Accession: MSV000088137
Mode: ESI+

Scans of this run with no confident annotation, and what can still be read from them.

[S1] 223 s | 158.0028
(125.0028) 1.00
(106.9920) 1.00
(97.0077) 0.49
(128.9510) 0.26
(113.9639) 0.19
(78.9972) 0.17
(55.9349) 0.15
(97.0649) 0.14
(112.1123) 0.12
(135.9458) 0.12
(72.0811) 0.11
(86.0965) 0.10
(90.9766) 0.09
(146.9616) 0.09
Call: No annotation.

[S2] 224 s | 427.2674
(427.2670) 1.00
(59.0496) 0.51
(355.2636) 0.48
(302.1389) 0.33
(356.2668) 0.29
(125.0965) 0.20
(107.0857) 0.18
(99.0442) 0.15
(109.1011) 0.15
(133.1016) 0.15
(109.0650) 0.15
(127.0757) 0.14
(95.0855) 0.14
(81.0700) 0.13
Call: Probably MG 18:1;O3, C21H40O7, as [M+Na]+. This ion alone may not settle the call. Estimated probability 0.77.
Annotated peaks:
- 59.0496 C3H7O+
- 81.0700 C6H9+
- 95.0855 C7H11+
- 99.0442 C5H7O2+
- 107.0857 C8H11+
- 109.0650 C7H9O+
- 109.1011 C8H13+
- 125.0965 C8H13O+
- 127.0757 C7H11O2+
- 133.1016 C10H13+
- 427.2670 C21H40NaO7+ (precursor)

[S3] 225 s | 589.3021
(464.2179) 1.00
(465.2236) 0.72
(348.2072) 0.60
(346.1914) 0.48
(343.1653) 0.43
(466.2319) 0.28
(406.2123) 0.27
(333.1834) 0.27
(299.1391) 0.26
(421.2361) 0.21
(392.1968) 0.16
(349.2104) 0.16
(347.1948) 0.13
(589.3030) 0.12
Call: Likely formula C33H40N4O6 ([M+H]+, ion C33H41N4O6+). Class: Tetrapyrroles and derivatives. Estimated probability 0.85.
Annotated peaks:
- 299.1391 C17H19N2O3+
- 333.1834 C21H23N3O+•
- 343.1653 C19H23N2O4+
- 346.1914 C22H24N3O+
- 348.2072 C22H26N3O+
- 392.1968 C23H26N3O3+ (loss of C10H15NO3)
- 406.2123 C24H28N3O3+ (loss of C9H13NO3)
- 464.2179 C26H30N3O5+ (loss of C7H11NO)
- 589.3030 C33H41N4O6+ (precursor)
Chance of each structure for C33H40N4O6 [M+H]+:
- CC=C1C(=CC2=NC(=Cc3[nH]c(CC4NC(=O)C(CC)=C4C)c(C)c3CCC(=O)O)C(CCC(=O)O)=C2C)NC(=O)C1C (in silico): 13%
- something else: 87%

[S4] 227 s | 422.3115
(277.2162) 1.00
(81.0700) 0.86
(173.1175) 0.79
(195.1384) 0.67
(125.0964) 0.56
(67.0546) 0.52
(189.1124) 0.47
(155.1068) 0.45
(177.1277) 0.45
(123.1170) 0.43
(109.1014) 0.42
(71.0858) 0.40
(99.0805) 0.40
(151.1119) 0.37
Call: Probably MG 18:1;O3, C21H40O7, as [M+NH4]+. Estimated probability 0.84.
Annotated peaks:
- 67.0546 C5H7+
- 71.0858 C5H11+
- 81.0700 C6H9+
- 99.0805 C6H11O+
- 109.1014 C8H13+
- 123.1170 C9H15+
- 125.0964 C8H13O+
- 151.1119 C10H15O+
- 155.1068 C9H15O2+
- 173.1175 C9H17O3+
- 177.1277 C12H17O+
- 189.1124 C9H17O4+
- 195.1384 C12H19O2+
- 277.2162 C18H29O2+ (loss of C3H15NO5)

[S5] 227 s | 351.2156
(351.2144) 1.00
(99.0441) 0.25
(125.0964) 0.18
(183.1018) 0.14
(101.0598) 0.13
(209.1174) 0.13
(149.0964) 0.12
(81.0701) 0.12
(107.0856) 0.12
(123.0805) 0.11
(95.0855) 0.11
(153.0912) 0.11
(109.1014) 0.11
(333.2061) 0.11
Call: Neutral losses: H2O to 333.2061. Candidate ion formulas, none certain: C20H31O5+, score 0.88. If C20H31O5+: main product ions: 333.2061 C20H29O4+, 209.1174 C12H17O3+, 183.1018 C10H15O3+, 153.0912 C9H13O2+, 149.0964 C10H13O+, 125.0964 C8H13O+, 123.0805 C8H11O+, 109.1014 C8H13+, 107.0856 C8H11+, 101.0598 C5H9O2+, 99.0441 C5H7O2+, 95.0855 C7H11+, 81.0701 C6H9+. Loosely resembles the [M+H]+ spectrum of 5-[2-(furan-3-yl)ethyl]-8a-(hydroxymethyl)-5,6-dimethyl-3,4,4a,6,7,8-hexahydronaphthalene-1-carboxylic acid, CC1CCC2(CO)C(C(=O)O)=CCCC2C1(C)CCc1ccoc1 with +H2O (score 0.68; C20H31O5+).

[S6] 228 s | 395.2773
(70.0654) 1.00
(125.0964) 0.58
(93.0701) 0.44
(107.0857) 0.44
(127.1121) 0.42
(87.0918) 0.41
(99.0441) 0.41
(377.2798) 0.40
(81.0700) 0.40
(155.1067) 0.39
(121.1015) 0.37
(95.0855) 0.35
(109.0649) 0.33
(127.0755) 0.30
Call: Small ions: 155.1067 C9H15O2+, 127.1121 C8H15O+, 127.0755 C7H11O2+, 125.0964 C8H13O+, 121.1015 C9H13+, 109.0649 C7H9O+, 107.0857 C8H11+, 99.0441 C5H7O2+, 95.0855 C7H11+, 93.0701 C7H9+, 87.0918 C4H11N2+, 81.0700 C6H9+, 70.0654 C4H8N+. Candidate ion formulas, none certain: C19H35N6O3+, score 0.08.

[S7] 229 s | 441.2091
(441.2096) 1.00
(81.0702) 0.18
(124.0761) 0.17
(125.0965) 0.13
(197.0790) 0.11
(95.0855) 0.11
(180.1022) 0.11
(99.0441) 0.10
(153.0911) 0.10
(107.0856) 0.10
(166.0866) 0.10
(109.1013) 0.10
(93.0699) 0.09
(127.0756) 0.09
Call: Likely formula C20H34O9 ([M+Na]+, ion C20H34NaO9+). A better scan would help confirm this. Estimated probability 0.80.
Annotated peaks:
- 81.0702 C6H9+
- 93.0699 C7H9+
- 95.0855 C7H11+
- 99.0441 C5H7O2+
- 107.0856 C8H11+
- 109.1013 C8H13+
- 125.0965 C8H13O+
- 127.0756 C7H11O2+
- 153.0911 C9H13O2+
- 197.0790 C8H14NaO4+
- 441.2096 C20H34NaO9+ (precursor)

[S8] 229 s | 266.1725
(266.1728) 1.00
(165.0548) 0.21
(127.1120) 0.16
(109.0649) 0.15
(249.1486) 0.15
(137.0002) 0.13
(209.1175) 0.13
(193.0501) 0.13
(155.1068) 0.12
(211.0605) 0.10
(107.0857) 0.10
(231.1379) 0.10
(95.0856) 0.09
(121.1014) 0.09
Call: Small ions: 155.1068 C9H15O2+, 127.1120 C8H15O+, 95.0856 C7H11+.

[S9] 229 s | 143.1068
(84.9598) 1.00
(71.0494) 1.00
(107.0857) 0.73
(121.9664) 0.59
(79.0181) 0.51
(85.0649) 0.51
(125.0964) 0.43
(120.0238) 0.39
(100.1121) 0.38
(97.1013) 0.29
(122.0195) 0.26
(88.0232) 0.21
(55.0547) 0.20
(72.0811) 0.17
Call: Best ion formula, uncertain: C8H15O2+. Much of the strong signal is not assigned to this ion.

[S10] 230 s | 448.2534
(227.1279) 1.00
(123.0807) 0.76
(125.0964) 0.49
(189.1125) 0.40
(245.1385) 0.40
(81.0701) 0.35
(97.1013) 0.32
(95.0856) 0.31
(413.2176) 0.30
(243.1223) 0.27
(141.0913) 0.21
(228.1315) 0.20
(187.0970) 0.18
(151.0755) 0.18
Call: Best ion formula, uncertain: C21H38NO9+.
Annotated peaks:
- 81.0701 C6H9+
- 95.0856 C7H11+
- 97.1013 C7H13+
- 123.0807 C8H11O+
- 125.0964 C8H13O+
- 141.0913 C8H13O2+
- 151.0755 C9H11O2+
- 187.0970 C9H15O4+
- 189.1125 C9H17O4+
- 227.1279 C12H19O4+
- 243.1223 C12H19O5+
- 245.1385 C12H21O5+
- 413.2176 C21H33O8+ (loss of H2O + NH3)

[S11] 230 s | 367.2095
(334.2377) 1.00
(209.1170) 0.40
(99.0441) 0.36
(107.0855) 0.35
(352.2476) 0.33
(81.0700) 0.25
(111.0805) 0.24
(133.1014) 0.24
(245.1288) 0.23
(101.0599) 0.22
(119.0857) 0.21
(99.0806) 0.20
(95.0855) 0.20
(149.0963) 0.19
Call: Small ions: 149.0963 C10H13O+, 133.1014 C10H13+, 119.0857 C9H11+, 111.0805 C7H11O+, 107.0855 C8H11+, 101.0599 C5H9O2+, 99.0806 C6H11O+, 99.0441 C5H7O2+, 95.0855 C7H11+, 81.0700 C6H9+.

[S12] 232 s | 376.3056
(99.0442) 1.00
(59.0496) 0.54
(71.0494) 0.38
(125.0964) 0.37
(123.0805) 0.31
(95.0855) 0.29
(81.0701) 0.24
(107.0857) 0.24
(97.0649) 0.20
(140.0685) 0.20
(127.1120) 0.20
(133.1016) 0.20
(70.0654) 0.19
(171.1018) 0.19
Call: Likely formula C20H38O5 ([M+NH4]+, ion C20H42NO5+). Estimated probability 0.79.
Annotated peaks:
- 59.0496 C3H7O+
- 71.0494 C4H7O+
- 81.0701 C6H9+
- 95.0855 C7H11+
- 97.0649 C6H9O+
- 99.0442 C5H7O2+
- 107.0857 C8H11+
- 123.0805 C8H11O+
- 125.0964 C8H13O+
- 127.1120 C8H15O+
- 133.1016 C10H13+
- 171.1018 C9H15O3+

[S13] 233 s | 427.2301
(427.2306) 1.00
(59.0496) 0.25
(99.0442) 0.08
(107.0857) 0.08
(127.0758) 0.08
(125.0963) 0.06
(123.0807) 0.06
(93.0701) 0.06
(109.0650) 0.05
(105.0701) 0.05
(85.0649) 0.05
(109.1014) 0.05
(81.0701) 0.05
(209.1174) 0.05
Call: Likely formula C20H36O8 ([M+Na]+, ion C20H36NaO8+). Estimated probability 0.85.
Annotated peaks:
- 59.0496 C3H7O+
- 81.0701 C6H9+
- 85.0649 C5H9O+
- 93.0701 C7H9+
- 99.0442 C5H7O2+
- 105.0701 C8H9+
- 107.0857 C8H11+
- 109.0650 C7H9O+
- 109.1014 C8H13+
- 123.0807 C8H11O+
- 125.0963 C8H13O+
- 127.0758 C7H11O2+
- 209.1174 C12H17O3+
- 427.2306 C20H36NaO8+ (precursor)

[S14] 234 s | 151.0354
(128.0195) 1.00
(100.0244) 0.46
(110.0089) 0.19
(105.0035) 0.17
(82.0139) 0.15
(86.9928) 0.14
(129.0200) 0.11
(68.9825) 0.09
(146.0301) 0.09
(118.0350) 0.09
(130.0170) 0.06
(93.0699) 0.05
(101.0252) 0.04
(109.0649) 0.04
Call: Reads as magnesium adduct ion (MgC5H7N2O2+). Estimated probability 0.79.

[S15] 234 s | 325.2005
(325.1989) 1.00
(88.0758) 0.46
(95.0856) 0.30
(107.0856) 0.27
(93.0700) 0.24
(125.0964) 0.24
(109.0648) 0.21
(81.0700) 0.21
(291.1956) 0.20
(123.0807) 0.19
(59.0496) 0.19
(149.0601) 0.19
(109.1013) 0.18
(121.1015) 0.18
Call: Small ions: 125.0964 C8H13O+, 123.0807 C8H11O+, 121.1015 C9H13+, 109.1013 C8H13+, 109.0648 C7H9O+, 107.0856 C8H11+, 95.0856 C7H11+, 93.0700 C7H9+, 88.0758 C4H10NO+, 81.0700 C6H9+, 59.0496 C3H7O+.

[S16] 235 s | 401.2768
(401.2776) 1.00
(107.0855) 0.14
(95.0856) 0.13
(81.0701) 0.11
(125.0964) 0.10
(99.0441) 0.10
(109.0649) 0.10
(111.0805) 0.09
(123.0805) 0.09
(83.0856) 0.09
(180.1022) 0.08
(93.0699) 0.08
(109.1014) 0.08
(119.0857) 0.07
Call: Best ion formula, uncertain: C22H38N2NaO3+. This ion alone may not settle the call. Estimated probability 0.71.
Annotated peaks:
- 81.0701 C6H9+
- 83.0856 C6H11+
- 93.0699 C7H9+
- 95.0856 C7H11+
- 99.0441 C5H7O2+
- 107.0855 C8H11+
- 109.0649 C7H9O+
- 109.1014 C8H13+
- 111.0805 C7H11O+
- 119.0857 C9H11+
- 123.0805 C8H11O+
- 125.0964 C8H13O+
- 180.1022 C10H14NO2+
- 401.2776 C22H38N2NaO3+ (precursor)

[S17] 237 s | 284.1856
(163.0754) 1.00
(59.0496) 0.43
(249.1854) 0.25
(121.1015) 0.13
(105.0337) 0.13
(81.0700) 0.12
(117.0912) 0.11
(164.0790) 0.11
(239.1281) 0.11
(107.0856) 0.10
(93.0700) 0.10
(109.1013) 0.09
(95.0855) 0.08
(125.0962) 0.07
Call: Likely formula C15H22O4 ([M+NH4]+, ion C15H26NO4+). Much of the strong signal is not assigned to this ion.

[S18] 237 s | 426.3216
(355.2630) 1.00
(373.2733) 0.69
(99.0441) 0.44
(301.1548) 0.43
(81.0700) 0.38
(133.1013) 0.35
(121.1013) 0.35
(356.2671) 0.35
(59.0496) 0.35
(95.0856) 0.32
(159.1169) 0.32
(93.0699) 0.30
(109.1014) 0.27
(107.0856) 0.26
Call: Likely cholic acid, CC(CCC(=O)O)C1CCC2C3C(O)CC4CC(O)CCC4(C)C3CC(O)C12C or a close isomer (C24H40O5, [M+NH4]+). Estimated probability 0.81.
Annotated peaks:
- 59.0496 C3H7O+
- 81.0700 C6H9+
- 93.0699 C7H9+
- 95.0856 C7H11+
- 99.0441 C5H7O2+
- 107.0856 C8H11+
- 109.1014 C8H13+
- 121.1013 C9H13+
- 133.1013 C10H13+
- 159.1169 C12H15+
- 355.2630 C24H35O2+ (loss of H9NO3)
- 373.2733 C24H37O3+ (loss of 2 H2O + NH3)
Chance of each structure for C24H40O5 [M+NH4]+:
- cholic acid, CC(CCC(=O)O)C1CCC2C3C(O)CC4CC(O)CCC4(C)C3CC(O)C12C: 17%
- CC(CCC(=O)O)C1CCC2C3C(O)CC4CC(O)CCC4(C)C3C(O)CC12C: 6%
- avicholic acid, CC(CCC(=O)O)C1C(O)CC2C3C(O)CC4CC(O)CCC4(C)C3CCC21C: 6%
- CC(CCC(=O)O)C1CCC2C3CCC4CC(O)CCC4(C)C3(O)C(O)CC12C: 5%
- 3beta,5alpha,6beta-Trihydroxycholan-24-oic Acid, CC(CCC(=O)O)C1CCC2C3CC(O)C4(O)CC(O)CCC4(C)C3CCC12C: 5%
- something else: 61%

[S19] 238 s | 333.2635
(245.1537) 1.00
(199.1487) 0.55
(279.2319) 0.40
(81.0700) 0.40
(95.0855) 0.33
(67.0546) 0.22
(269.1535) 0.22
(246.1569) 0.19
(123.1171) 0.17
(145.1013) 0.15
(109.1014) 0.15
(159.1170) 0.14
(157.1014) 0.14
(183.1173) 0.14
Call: Likely formula C18H36O5 ([M+H]+, ion C18H37O5+). Class: Fatty Acyls. A better scan would help confirm this. Estimated probability 0.91.
Annotated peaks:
- 67.0546 C5H7+
- 81.0700 C6H9+
- 95.0855 C7H11+
- 109.1014 C8H13+
- 123.1171 C9H15+
- 145.1013 C11H13+ (loss of C7H24O5)
- 157.1014 C12H13+ (loss of C6H24O5)
- 159.1170 C12H15+ (loss of C6H22O5)
- 279.2319 C18H31O2+ (loss of 3 H2O)

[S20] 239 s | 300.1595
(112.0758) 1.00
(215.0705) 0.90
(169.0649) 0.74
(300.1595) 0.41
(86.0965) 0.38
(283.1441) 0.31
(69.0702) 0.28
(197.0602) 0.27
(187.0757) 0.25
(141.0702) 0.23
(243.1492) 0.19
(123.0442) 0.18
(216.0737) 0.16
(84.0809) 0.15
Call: Tentatively O=C(C=CC=CC=Cc1ccc(O)c(O)c1)N1CCCCC1 (C18H21NO3, [M+H]+). Estimated probability 0.55.
Annotated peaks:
- 69.0702 C5H9+
- 84.0809 C5H10N+
- 86.0965 C5H12N+
- 112.0758 C6H10NO+ (loss of C12H12O2)
- 123.0442 C7H7O2+ (loss of C11H15NO)
- 141.0702 C11H9+ (loss of C7H13NO3)
- 169.0649 C12H9O+ (loss of C6H13NO2)
- 187.0757 C12H11O2+ (loss of C6H11NO)
- 197.0602 C13H9O2+ (loss of C5H13NO)
- 215.0705 C13H11O3+ (loss of C5H11N)
- 300.1595 C18H22NO3+ (precursor)
Chance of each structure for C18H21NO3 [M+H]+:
- O=C(C=CC=CC=Cc1ccc(O)c(O)c1)N1CCCCC1: 55%
- something else: 45%

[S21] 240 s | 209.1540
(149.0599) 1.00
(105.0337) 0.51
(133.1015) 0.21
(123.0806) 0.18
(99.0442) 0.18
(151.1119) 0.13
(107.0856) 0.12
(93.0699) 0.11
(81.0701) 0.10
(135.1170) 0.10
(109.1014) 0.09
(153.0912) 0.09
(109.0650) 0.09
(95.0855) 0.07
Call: Likely formula C13H20O2 ([M+H]+, ion C13H21O2+). Estimated probability 0.84.
Annotated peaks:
- 81.0701 C6H9+ (loss of C7H12O2)
- 93.0699 C7H9+ (loss of C6H12O2)
- 95.0855 C7H11+ (loss of C6H10O2)
- 99.0442 C5H7O2+ (loss of C8H14)
- 105.0337 C7H5O+ (loss of C6H16O)
- 107.0856 C8H11+ (loss of C5H10O2)
- 109.0650 C7H9O+ (loss of C6H12O)
- 109.1014 C8H13+ (loss of C5H8O2)
- 123.0806 C8H11O+ (loss of C5H10O)
- 133.1015 C10H13+ (loss of C3H8O2)
- 135.1170 C10H15+ (loss of C3H6O2)
- 151.1119 C10H15O+ (loss of C3H6O)
- 153.0912 C9H13O2+ (loss of C4H8)
Chance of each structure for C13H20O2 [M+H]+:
- CC(=O)C=CC12OC1(C)CCCC2(C)C: 6%
- CC1=CC(=O)CC(C)(C)C1C=CC(C)O: 6%
- something else: 88%

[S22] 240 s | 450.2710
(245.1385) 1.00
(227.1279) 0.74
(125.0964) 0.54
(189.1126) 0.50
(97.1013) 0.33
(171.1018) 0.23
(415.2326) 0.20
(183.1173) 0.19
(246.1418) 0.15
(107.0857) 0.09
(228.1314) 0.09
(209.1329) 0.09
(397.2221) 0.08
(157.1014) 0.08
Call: Best ion formula, uncertain: C21H40NO9+.
Annotated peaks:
- 97.1013 C7H13+
- 107.0857 C8H11+
- 125.0964 C8H13O+
- 157.1014 C12H13+
- 171.1018 C9H15O3+
- 183.1173 C14H15+
- 189.1126 C9H17O4+
- 209.1329 C16H17+
- 227.1279 C12H19O4+
- 245.1385 C12H21O5+
- 397.2221 C21H33O7+ (loss of 2 H2O + NH3)
- 415.2326 C21H35O8+ (loss of H2O + NH3)

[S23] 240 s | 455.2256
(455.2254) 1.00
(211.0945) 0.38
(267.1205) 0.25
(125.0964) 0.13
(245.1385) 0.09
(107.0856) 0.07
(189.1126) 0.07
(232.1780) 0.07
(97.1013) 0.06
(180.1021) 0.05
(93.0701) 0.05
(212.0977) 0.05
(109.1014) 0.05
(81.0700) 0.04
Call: Best ion formula, uncertain: C21H36NaO9+.
Annotated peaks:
- 81.0700 C6H9+
- 93.0701 C7H9+
- 97.1013 C7H13+
- 107.0856 C8H11+
- 109.1014 C8H13+
- 125.0964 C8H13O+
- 189.1126 C9H17O4+
- 211.0945 C9H16NaO4+
- 245.1385 C12H21O5+
- 267.1205 C12H20NaO5+ (loss of C9H16O4)
- 455.2254 C21H36NaO9+ (precursor)

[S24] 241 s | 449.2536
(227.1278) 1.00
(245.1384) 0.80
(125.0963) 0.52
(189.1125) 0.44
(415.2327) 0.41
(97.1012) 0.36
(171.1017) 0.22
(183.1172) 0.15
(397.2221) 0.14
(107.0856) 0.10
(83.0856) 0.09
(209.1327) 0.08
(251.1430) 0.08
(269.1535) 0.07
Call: Best ion formula, uncertain: C25H37O7+. Estimated probability 0.78.
Annotated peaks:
- 83.0856 C6H11+
- 97.1012 C7H13+
- 107.0856 C8H11+
- 125.0963 C8H13O+
- 171.1017 C9H15O3+
- 183.1172 C14H15+
- 189.1125 C9H17O4+
- 209.1327 C16H17+
- 227.1278 C12H19O4+
- 245.1384 C12H21O5+
- 269.1535 C18H21O2+ (loss of C7H16O5)
- 397.2221 C21H33O7+ (loss of C4H4)

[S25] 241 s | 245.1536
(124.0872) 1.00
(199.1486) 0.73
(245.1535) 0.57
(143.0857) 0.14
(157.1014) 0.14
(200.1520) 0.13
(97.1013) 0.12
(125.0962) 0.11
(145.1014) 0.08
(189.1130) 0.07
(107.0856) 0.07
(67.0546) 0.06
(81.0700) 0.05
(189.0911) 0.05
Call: Likely formula C16H20O2 ([M+H]+, ion C16H21O2+). Estimated probability 0.76.
Annotated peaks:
- 67.0546 C5H7+ (loss of C11H14O2)
- 81.0700 C6H9+ (loss of C10H12O2)
- 97.1013 C7H13+ (loss of C9H8O2)
- 107.0856 C8H11+ (loss of C8H10O2)
- 125.0962 C8H13O+ (loss of C8H8O)
- 143.0857 C11H11+ (loss of C5H10O2)
- 145.1014 C11H13+ (loss of C5H8O2)
- 157.1014 C12H13+ (loss of C4H8O2)
- 189.0911 C12H13O2+ (loss of C4H8)
- 199.1486 C15H19+ (loss of CH2O2)
- 245.1535 C16H21O2+ (precursor)
Chance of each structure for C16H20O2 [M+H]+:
- Fenestrel, CCC1C(c2ccccc2)=CCC(C(=O)O)C1C: 32%
- something else: 68%

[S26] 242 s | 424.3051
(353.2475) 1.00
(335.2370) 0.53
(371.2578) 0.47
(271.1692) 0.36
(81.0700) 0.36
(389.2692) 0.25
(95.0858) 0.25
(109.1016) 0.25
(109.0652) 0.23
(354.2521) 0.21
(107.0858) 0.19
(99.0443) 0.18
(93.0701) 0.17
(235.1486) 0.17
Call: Tentatively 7-Ketodeoxycholic acid, CC(CCC(=O)O)C1CCC2C3C(=O)CC4CC(O)CCC4(C)C3CC(O)C12C (C24H38O5, [M+NH4]+). Estimated probability 0.56.
Annotated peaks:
- 81.0700 C6H9+
- 93.0701 C7H9+
- 95.0858 C7H11+
- 99.0443 C5H7O2+
- 107.0858 C8H11+
- 109.0652 C7H9O+
- 109.1016 C8H13+
- 335.2370 C24H31O+ (loss of H11NO4)
- 353.2475 C24H33O2+ (loss of H9NO3)
- 371.2578 C24H35O3+ (loss of 2 H2O + NH3)
- 389.2692 C24H37O4+ (loss of H2O + NH3)
Chance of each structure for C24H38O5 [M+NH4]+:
- 7-Ketodeoxycholic acid, CC(CCC(=O)O)C1CCC2C3C(=O)CC4CC(O)CCC4(C)C3CC(O)C12C: 56%
- CC(CCC(=O)O)C1CCC2C3C(=O)CC4CC(O)CCC4(C)C3C(O)CC12C: 4%
- something else: 40%

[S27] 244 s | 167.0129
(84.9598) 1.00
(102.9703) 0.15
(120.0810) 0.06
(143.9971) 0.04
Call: Reads as inorganic or metal-containing ion. Estimated probability 0.80.

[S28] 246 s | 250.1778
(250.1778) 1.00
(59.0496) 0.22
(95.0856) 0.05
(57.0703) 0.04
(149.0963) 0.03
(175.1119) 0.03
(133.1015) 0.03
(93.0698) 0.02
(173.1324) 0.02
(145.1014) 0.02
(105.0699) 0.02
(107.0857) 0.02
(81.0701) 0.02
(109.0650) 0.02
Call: [M+Na]+ of C13H25NO2; a weak lead is 13-aminotridec-8-enoic acid, NCCCCC=CCCCCCCC(=O)O or something close to it. Class: Fatty Acyls. This ion alone may not settle the call. Estimated probability 0.62.
Annotated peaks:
- 57.0703 C4H9+ (loss of C9H16NNaO2)
- 59.0496 C3H7O+ (loss of C10H18NNaO)
- 81.0701 C6H9+ (loss of C7H16NNaO2)
- 93.0698 C7H9+ (loss of C6H16NNaO2)
- 95.0856 C7H11+ (loss of C6H14NNaO2)
- 105.0699 C8H9+ (loss of C5H16NNaO2)
- 107.0857 C8H11+ (loss of C5H14NNaO2)
- 109.0650 C7H9O+ (loss of C6H16NNaO)
- 133.1015 C10H13+ (loss of C3H12NNaO2)
- 145.1014 C11H13+ (loss of C2H12NNaO2)
- 149.0963 C10H13O+ (loss of C3H12NNaO)
- 173.1324 C13H17+ (loss of H8NNaO2)
- 250.1778 C13H25NNaO2+ (precursor)

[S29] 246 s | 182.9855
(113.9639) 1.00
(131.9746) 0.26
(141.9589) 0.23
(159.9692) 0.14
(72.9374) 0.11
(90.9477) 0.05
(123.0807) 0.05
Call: Reads as inorganic or metal-containing ion. Estimated probability 0.80.
